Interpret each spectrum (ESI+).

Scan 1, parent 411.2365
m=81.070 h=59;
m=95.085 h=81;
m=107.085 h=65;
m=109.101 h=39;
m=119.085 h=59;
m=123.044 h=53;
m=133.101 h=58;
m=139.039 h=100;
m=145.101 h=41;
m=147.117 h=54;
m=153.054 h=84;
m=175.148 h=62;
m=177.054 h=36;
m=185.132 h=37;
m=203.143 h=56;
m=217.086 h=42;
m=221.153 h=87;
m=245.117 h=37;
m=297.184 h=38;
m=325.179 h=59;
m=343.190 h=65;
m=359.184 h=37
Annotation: Likely formula C22H34O7 ([M+H]+, ion C22H35O7+). Retention time: 276 s.
Assigned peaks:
359.184 C21H27O5+ (loss of CH8O2)
343.190 C21H27O4+ (loss of CH8O3)
325.179 C21H25O3+ (loss of CH10O4)
297.184 C20H25O2+ (loss of C2H10O5)
221.153 C14H21O2+ (loss of C8H14O5)
217.086 C13H13O3+ (loss of C9H22O4)
203.143 C14H19O+
185.132 C14H17+
177.054 C10H9O3+
175.148 C13H19+
153.054 C8H9O3+
145.101 C11H13+
139.039 C7H7O3+
123.044 C7H7O2+
119.085 C9H11+
109.101 C8H13+
107.085 C8H11+
95.085 C7H11+
81.070 C6H9+

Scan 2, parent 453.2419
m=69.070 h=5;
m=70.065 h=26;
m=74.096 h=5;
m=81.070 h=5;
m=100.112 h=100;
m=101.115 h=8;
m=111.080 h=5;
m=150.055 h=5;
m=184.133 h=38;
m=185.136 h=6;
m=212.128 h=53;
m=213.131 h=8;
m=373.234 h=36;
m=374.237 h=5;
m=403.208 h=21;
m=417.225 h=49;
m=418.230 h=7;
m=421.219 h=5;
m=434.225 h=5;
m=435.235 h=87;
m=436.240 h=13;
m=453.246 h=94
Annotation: Low-mass fragments fit 100.112 C6H14N+, 70.065 C4H8N+, 69.070 C5H9+. Retention time: 277 s.

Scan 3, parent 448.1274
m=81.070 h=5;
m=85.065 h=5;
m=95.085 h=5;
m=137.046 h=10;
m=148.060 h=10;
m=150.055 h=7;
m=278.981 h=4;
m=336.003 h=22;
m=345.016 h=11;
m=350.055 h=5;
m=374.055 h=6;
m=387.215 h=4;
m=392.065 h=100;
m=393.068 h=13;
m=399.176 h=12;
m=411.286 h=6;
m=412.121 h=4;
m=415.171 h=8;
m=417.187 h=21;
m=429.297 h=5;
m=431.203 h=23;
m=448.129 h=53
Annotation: Tentative formulas, best first: C18H28NO8P2+, score 0.13; C19H22N5O6S+, score 0.10. Mass differences fit C4H8 to 392.065. Low-mass fragments fit 148.060 C5H10NO4+, 137.046 C5H5N4O+. Retention time: 277 s.

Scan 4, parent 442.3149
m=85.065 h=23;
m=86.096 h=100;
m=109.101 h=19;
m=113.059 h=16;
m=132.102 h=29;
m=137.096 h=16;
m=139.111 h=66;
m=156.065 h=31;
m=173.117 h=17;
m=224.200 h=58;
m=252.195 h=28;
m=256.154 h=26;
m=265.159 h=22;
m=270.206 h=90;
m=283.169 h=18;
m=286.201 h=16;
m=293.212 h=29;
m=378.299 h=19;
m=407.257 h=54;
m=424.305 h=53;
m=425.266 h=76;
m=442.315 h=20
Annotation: Likely formula C24H43NO6 ([M+H]+, ion C24H44NO6+). Retention time: 278 s.
Assigned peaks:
442.315 C24H44NO6+ (precursor)
424.305 C24H42NO5+ (loss of H2O)
378.299 C23H40NO3+ (loss of CH2O2 + H2O)
293.212 C21H27N+•
286.201 C15H28NO4+ (loss of C9H16O2)
270.206 C15H28NO3+ (loss of C9H16O3)
256.154 C13H22NO4+ (loss of C11H22O2)
252.195 C15H26NO2+ (loss of C9H18O4)
224.200 C14H26NO+
173.117 C9H17O3+
156.065 C7H10NO3+
139.111 C9H15O+
137.096 C9H13O+
132.102 C6H14NO2+
113.059 C6H9O2+
109.101 C8H13+
86.096 C5H12N+
85.065 C5H9O+

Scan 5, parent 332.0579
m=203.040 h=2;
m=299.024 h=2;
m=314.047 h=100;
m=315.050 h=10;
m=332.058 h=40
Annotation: Best ion formula, uncertain: C16H14NO5S+. Retention time: 278 s.
Possible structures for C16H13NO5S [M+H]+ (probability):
Altenusinoide B, COc1cc(O)c(C(=O)O)c(-c2cc(O)c3ncsc3c2C)c1, p=0.17
Altenusinoide A, COc1cc(O)c(C(=O)O)c(-c2c(C)cc(O)c3ncsc23)c1, p=0.10
something else, p=0.73
Assigned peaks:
332.058 C16H14NO5S+ (precursor)
314.047 C16H12NO4S+ (loss of H2O)

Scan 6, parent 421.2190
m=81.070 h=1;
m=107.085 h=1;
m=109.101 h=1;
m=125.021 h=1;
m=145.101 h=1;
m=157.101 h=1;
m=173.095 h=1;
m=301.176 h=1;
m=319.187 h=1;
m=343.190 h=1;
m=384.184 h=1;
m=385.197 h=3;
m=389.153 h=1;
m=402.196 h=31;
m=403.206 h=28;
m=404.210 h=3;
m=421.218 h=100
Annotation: Likely formula C21H34O7 ([M+Na]+, ion C21H34NaO7+). Retention time: 279 s.

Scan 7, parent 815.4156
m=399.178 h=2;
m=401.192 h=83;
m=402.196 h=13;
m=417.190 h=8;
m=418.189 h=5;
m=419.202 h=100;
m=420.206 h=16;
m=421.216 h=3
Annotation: Best ion formula, uncertain: C42H64NaO14+. Retention time: 281 s.
Assigned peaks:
419.202 C21H32NaO7+
417.190 C23H29O7+
401.192 C21H30NaO6+

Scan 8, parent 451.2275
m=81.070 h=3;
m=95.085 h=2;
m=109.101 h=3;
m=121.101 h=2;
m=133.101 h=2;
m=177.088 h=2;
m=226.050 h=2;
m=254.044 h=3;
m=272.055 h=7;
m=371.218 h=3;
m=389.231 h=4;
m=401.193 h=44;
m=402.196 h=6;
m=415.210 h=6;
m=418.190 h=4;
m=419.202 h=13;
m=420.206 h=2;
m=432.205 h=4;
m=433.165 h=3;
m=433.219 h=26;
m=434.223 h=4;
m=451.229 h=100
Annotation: Best ion formula, uncertain: C22H36NaO8+. Retention time: 282 s.
Assigned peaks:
451.229 C22H36NaO8+ (precursor)
433.219 C22H34NaO7+ (loss of H2O)
419.202 C21H32NaO7+ (loss of CH4O)
371.218 C21H32NaO4+ (loss of CH4O4)
177.088 C9H14NaO2+
109.101 C8H13+
95.085 C7H11+
81.070 C6H9+

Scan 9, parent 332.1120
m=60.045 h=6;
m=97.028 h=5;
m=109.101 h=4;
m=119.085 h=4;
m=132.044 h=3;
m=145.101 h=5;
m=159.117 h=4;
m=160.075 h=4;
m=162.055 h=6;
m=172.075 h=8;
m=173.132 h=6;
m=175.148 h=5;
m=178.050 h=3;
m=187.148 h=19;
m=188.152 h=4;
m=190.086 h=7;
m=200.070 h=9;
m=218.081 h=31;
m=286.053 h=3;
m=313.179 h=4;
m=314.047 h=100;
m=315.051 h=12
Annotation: Ion formula C17H18NO6+; adduct and structure open. A better scan would help confirm this. Some main peaks are unassigned, so the spectrum may be mixed. Retention time: 283 s.

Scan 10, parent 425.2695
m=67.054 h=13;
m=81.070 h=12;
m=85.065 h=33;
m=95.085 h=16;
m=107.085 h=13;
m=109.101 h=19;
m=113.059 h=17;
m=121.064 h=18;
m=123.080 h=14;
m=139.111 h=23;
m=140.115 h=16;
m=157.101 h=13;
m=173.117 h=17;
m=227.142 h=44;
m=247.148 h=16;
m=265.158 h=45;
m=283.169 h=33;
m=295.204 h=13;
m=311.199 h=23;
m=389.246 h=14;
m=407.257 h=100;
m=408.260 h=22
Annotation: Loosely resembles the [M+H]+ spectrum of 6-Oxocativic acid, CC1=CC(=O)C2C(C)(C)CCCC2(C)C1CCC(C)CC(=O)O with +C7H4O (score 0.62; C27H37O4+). Low-mass fragments fit 173.117 C9H17O3+, 157.101 C12H13+, 139.111 C9H15O+, 123.080 C8H11O+, 121.064 C8H9O+, 113.059 C6H9O2+, 109.101 C8H13+, 107.085 C8H11+, 95.085 C7H11+, 85.065 C5H9O+, 81.070 C6H9+, 67.054 C5H7+. Retention time: 283 s.

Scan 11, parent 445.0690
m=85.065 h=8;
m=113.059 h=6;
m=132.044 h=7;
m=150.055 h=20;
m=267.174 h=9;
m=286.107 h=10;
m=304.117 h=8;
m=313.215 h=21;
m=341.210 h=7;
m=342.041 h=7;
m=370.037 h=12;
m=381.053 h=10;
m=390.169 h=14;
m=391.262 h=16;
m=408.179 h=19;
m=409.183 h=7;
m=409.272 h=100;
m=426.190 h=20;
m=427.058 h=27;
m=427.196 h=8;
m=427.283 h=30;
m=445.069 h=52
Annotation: Best ion formula, uncertain: C20H17N2O8S+. A better scan would help confirm this. Some main peaks are unassigned, so the spectrum may be mixed. Retention time: 283 s.

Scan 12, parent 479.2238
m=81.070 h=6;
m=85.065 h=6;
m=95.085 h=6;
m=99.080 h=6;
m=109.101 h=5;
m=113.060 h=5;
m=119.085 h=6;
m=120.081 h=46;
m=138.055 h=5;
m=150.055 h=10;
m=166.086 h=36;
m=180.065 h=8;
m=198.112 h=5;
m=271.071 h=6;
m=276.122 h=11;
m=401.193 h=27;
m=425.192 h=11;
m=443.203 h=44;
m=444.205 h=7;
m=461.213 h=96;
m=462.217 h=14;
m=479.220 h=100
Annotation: Mass differences fit H2O to 461.213, 2 H2O to 443.203, 3 H2O to 425.192. Low-mass fragments fit 138.055 C7H8NO2+, 120.081 C8H10N+, 119.085 C9H11+, 113.060 C6H9O2+, 109.101 C8H13+, 99.080 C6H11O+, 95.085 C7H11+, 85.065 C5H9O+, 81.070 C6H9+. Retention time: 284 s.

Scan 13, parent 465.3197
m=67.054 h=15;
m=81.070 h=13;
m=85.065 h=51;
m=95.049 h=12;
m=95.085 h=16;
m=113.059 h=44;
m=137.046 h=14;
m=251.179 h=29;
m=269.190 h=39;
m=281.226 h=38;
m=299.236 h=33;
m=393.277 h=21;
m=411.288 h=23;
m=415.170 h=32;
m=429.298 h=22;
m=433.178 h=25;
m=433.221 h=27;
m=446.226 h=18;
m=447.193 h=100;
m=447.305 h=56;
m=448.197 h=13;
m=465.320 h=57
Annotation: Ion formula C27H45O6+; adduct and structure open. A better scan would help confirm this. Retention time: 284 s.

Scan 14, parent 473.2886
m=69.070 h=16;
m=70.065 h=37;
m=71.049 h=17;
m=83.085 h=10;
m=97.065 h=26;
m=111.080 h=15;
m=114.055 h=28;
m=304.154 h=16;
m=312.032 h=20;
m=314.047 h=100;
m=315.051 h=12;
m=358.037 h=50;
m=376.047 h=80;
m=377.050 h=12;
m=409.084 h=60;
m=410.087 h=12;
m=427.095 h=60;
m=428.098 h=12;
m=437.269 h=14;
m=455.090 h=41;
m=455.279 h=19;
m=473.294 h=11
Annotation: Mass differences fit H2O to 455.279. Low-mass fragments fit 114.055 C5H8NO2+, 111.080 C7H11O+, 97.065 C6H9O+, 83.085 C6H11+, 71.049 C4H7O+, 70.065 C4H8N+, 69.070 C5H9+. Retention time: 284 s.

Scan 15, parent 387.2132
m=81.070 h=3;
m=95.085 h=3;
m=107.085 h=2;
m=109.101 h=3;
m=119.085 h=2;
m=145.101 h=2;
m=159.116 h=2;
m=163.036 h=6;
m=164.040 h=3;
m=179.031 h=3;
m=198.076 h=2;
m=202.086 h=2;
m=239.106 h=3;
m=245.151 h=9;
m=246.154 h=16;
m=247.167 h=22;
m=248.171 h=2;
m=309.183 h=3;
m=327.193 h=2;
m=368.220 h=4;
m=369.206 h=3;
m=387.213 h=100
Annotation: Likely formula C21H32O5 ([M+Na]+, ion C21H32NaO5+). Retention time: 284 s.
Assigned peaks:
387.213 C21H32NaO5+ (precursor)
327.193 C19H28NaO3+ (loss of C2H4O2)
309.183 C19H26NaO2+ (loss of C2H6O3)
247.167 C14H24NaO2+ (loss of C7H8O3)
245.151 C14H22NaO2+ (loss of C7H10O3)
179.031 C7H8NaO4+
163.036 C7H8NaO3+
159.116 C12H15+
145.101 C11H13+
119.085 C9H11+
109.101 C8H13+
107.085 C8H11+
95.085 C7H11+
81.070 C6H9+

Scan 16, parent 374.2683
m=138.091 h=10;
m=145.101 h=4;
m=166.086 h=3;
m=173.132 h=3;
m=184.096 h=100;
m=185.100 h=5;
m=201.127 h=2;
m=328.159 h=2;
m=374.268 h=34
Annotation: Tentative formulas, best first: C23H36NO3+, score 0.59. Top candidate: [M+H]+ of C23H35NO3. If C23H36NO3+: fragments: 184.096 C9H14NO3+, 138.091 C8H12NO+. Retention time: 286 s.

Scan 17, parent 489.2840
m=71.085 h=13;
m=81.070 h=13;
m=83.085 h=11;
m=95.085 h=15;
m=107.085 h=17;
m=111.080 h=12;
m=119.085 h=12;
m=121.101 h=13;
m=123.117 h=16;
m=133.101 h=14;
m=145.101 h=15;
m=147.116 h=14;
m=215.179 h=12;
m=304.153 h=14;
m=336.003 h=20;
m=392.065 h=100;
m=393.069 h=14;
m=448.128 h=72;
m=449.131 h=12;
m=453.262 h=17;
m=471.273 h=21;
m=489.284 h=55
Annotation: Best ion formula, uncertain: C28H41O7+. A better scan would help confirm this. Retention time: 288 s.
Assigned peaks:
489.284 C28H41O7+ (precursor)
471.273 C28H39O6+ (loss of H2O)
453.262 C28H37O5+ (loss of 2 H2O)
215.179 C16H23+
145.101 C11H13+
123.117 C9H15+
119.085 C9H11+
111.080 C7H11O+
107.085 C8H11+
95.085 C7H11+
83.085 C6H11+
81.070 C6H9+
71.085 C5H11+

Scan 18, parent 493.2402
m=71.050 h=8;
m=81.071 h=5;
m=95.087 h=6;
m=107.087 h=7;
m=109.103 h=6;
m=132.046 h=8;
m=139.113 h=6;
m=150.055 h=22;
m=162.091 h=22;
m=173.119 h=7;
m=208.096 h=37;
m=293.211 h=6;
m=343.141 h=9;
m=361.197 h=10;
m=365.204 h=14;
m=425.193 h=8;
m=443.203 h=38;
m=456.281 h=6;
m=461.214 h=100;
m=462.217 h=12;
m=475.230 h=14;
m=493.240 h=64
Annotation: Likely formula C24H38O9 ([M+Na]+, ion C24H38NaO9+). A better scan would help confirm this. Retention time: 288 s.
Assigned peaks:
493.240 C24H38NaO9+ (precursor)
475.230 C24H36NaO8+ (loss of H2O)
461.214 C23H34NaO8+ (loss of CH4O)
361.197 C19H30NaO5+ (loss of C5H8O4)
293.211 C18H29O3+

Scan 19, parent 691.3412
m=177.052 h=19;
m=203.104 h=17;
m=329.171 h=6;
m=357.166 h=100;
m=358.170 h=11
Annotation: Best ion formula, uncertain: C38H52NaO10+. Another ion of the same compound would help confirm this. Retention time: 289 s.
Assigned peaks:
357.166 C19H26NaO5+
329.171 C18H26NaO4+
203.104 C11H16NaO2+
177.052 C8H10NaO3+

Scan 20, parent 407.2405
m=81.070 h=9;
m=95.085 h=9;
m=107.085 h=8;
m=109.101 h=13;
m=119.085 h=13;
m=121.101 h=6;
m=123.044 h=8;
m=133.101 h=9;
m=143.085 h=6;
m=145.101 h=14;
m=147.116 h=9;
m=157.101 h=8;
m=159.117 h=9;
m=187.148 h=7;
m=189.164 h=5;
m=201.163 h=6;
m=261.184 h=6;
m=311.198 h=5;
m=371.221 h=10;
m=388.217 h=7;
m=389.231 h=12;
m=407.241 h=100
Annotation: Likely formula C23H34O6 ([M+H]+, ion C23H35O6+). Retention time: 290 s.
Assigned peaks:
407.241 C23H35O6+ (precursor)
389.231 C23H33O5+ (loss of H2O)
371.221 C23H31O4+ (loss of 2 H2O)
261.184 C17H25O2+ (loss of C6H10O4)
201.163 C15H21+
189.164 C14H21+
187.148 C14H19+
159.117 C12H15+
157.101 C12H13+
145.101 C11H13+
143.085 C11H11+
123.044 C7H7O2+
119.085 C9H11+
109.101 C8H13+
107.085 C8H11+
95.085 C7H11+
81.070 C6H9+

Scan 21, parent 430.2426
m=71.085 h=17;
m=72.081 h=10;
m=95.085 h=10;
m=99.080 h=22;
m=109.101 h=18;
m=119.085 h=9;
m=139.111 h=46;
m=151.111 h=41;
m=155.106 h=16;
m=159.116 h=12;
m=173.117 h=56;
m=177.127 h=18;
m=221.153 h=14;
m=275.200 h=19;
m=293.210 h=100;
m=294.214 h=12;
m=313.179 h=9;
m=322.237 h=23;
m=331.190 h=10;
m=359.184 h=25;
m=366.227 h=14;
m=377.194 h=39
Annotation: Best ion formula, uncertain: C21H36NO8+. Another ion of the same compound would help confirm this. Retention time: 291 s.
Assigned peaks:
377.194 C21H29O6+ (loss of 2 H2O + NH3)
366.227 C20H32NO5+ (loss of CH2O2 + H2O)
359.184 C21H27O5+ (loss of H9NO3)
331.190 C20H27O4+ (loss of CH9NO4)
322.237 C19H32NO3+ (loss of C2H4O5)
313.179 C20H25O3+ (loss of CH11NO5)
293.210 C18H29O3+ (loss of C3H7NO5)
275.200 C18H27O2+ (loss of C3H9NO6)
221.153 C14H21O2+
177.127 C12H17O+
173.117 C9H17O3+
159.116 C12H15+
155.106 C9H15O2+
151.111 C10H15O+
139.111 C9H15O+
119.085 C9H11+
109.101 C8H13+
99.080 C6H11O+
95.085 C7H11+
72.081 C4H10N+
71.085 C5H11+

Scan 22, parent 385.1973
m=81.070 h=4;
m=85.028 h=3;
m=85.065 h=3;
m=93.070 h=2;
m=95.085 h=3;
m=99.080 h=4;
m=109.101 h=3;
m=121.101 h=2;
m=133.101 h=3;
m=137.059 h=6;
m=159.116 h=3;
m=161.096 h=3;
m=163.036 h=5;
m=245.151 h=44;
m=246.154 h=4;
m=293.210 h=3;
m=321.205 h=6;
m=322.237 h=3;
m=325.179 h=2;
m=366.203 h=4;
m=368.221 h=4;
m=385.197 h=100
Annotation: Likely formula C21H30O5 ([M+Na]+, ion C21H30NaO5+). Retention time: 291 s.
Assigned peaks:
385.197 C21H30NaO5+ (precursor)
325.179 C21H25O3+ (loss of H5NaO2)
321.205 C19H29O4+ (loss of C2HNaO)
293.210 C18H29O3+ (loss of C3HNaO2)
245.151 C14H22NaO2+ (loss of C7H8O3)
163.036 C7H8NaO3+
161.096 C11H13O+
159.116 C12H15+
137.059 C8H9O2+
109.101 C8H13+
99.080 C6H11O+
95.085 C7H11+
93.070 C7H9+
85.065 C5H9O+
85.028 C4H5O2+
81.070 C6H9+

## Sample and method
Sample origin: Alternaria
Mass spectrometer: Q Exactive
Time: 3 weeks
Method: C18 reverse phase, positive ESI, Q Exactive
Material: fungal culture extract
Extract: ethyl acetate
Data set: Chemical and Genetic Fungal Diversity
Keywords: LCMS, ALTERNARIA
